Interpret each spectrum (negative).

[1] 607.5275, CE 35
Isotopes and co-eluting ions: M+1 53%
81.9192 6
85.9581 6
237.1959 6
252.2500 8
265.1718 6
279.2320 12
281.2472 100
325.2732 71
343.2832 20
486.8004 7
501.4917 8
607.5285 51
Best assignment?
Tentative composition C38H71O5-. Estimated probability 0.71. Elutes at 5.8 min.
Peak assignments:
- m/z 279.2320 C18H31O2-
- m/z 281.2472 C18H33O2-
- m/z 325.2732 C20H37O3-
- m/z 343.2832 C20H39O4-
- m/z 501.4917 C31H65O4- (C7H6O lost)
- m/z 607.5285 precursor

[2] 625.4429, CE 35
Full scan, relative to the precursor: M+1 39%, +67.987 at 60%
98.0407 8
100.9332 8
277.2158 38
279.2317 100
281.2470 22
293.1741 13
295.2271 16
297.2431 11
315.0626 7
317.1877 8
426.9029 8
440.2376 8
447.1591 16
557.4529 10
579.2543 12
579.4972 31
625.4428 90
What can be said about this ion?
Tentative composition C37H62NaO6-. This ion alone may not settle the call. Estimated probability 0.74. Elutes at 5.9 min.
Peak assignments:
- m/z 297.2431 C18H33O3-
- m/z 625.4428 precursor

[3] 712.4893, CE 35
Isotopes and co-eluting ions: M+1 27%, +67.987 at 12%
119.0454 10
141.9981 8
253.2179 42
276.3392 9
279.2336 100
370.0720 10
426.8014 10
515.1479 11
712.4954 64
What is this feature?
Probably PE 34:3, C39H72NO8P, as [M-H]-. Estimated probability 0.75. Elutes at 5.9 min.
Peak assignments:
- m/z 253.2179 C16H29O2-
- m/z 279.2336 C18H31O2-
- m/z 712.4954 precursor

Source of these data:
Source: Homo sapiens
Instrument: Obitrap ID-X Tribrid
Method: HILIC, negative ESI, metabolomics
Decomposition stage: Skeletonised
Time: 872 days post-mortem
Clinical group: deceased body donor
Material: tibial bone
Title: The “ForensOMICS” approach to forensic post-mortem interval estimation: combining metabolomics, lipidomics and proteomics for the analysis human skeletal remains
